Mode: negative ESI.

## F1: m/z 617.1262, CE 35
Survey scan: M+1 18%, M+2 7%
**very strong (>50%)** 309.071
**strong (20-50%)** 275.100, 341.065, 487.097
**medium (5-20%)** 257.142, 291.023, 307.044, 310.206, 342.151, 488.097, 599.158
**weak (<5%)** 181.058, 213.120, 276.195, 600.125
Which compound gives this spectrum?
Tentative formulas, best first: C19H31N4O15P2-, score 0.82. If right, neutral C19H32N4O15P2, [M-H]-. It comes off at 20.7 min.

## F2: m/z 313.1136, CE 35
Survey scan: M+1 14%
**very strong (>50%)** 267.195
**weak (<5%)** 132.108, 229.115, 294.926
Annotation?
Ion formula probably C11H21O10-. Another ion of the same compound would help confirm this. Much of the strong signal is not assigned to this ion. It comes off at 21.1 min.

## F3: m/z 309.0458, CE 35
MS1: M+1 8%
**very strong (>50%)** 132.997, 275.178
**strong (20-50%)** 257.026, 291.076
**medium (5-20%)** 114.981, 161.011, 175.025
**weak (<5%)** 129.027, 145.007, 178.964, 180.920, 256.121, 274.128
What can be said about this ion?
Reads as inorganic or metal-containing ion. A better scan would help confirm this. It comes off at 15.7 min.

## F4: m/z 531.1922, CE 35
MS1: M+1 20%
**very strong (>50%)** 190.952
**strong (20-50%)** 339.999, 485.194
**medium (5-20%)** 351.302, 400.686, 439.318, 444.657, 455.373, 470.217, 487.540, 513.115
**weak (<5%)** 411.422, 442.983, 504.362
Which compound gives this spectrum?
Ion formula probably C20H35O16-. Another ion of the same compound would help confirm this. Much of the strong signal is not assigned to this ion. It comes off at 21.4 min.

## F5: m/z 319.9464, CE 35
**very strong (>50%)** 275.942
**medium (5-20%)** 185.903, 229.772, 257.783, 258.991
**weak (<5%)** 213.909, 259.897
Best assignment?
Reads as inorganic or metal-containing ion. It comes off at 16.6 min.

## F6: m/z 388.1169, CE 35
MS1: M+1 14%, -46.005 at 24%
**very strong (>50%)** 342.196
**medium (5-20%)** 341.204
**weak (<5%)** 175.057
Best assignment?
Ion formula probably C13H23O13-. The selected precursor is its M+1 isotope peak. It comes off at 18.3 min.

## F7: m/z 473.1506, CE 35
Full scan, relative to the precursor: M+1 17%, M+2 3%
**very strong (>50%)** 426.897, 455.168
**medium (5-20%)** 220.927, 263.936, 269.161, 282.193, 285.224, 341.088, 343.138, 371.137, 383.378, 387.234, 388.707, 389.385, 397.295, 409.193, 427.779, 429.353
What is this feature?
Ion formula probably C17H29O15-. Much of the strong signal is not assigned to this ion. It comes off at 22.2 min.

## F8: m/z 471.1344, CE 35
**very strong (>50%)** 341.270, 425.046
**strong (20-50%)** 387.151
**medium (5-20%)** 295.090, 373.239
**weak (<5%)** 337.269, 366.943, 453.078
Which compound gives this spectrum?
Ion formula probably C17H27O15-. Another ion of the same compound would help confirm this. Much of the strong signal is not assigned to this ion. The spectrum may be mixed. It comes off at 17.8 min.

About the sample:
Listed for the study as a whole: Petroselinum crispum, blank sample
Acquired on: LTQ-FT (Thermo Fisher Scientific)
Sample metadata: tissue: shoot; treatment: cultivation shelf grown, 15N labeled; cultivar: Paramount
Project: LC-MS analysis of parsley
